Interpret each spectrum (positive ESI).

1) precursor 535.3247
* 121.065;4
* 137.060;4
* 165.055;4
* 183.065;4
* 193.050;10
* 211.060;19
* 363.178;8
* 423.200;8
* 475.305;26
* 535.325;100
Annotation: Ion formula probably C28H48NaO8+. A better scan would help confirm this. Estimated probability 0.76. Elutes at 5.8 min.
Annotated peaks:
535.325 C28H48NaO8+ (precursor)
475.305 C26H44NaO6+ (loss of C2H4O2)
423.200 C20H32NaO8+
363.178 C18H28NaO6+
211.060 C10H11O5+
193.050 C10H9O4+
183.065 C9H11O4+
165.055 C9H9O3+
137.060 C8H9O2+
121.065 C8H9O+

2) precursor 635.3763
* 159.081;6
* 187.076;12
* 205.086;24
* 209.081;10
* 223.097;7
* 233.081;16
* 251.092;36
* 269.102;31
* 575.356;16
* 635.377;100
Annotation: Ion formula probably C33H56NaO10+. A better scan would help confirm this. Estimated probability 0.67. Elutes at 5.8 min.
Annotated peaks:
635.377 C33H56NaO10+ (precursor)
575.356 C31H52NaO8+ (loss of C2H4O2)
233.081 C13H13O4+
223.097 C12H15O4+
209.081 C11H13O4+
205.086 C12H13O3+
187.076 C12H11O2+
159.081 C11H11O+

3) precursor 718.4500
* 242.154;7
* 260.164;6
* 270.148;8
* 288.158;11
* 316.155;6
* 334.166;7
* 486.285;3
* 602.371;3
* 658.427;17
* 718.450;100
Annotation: Losses from the precursor: C2H4O2 to 658.427. Candidate ion formulas, none certain: C40H64NO10+, score 0.09. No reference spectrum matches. Elutes at 5.8 min.

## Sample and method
Source: Bacillus subtilis
Mass spectrometer: Q Exactive
Sample metadata: medium: LB
Title: Bacilus subtilis fungus interaction II
Tags: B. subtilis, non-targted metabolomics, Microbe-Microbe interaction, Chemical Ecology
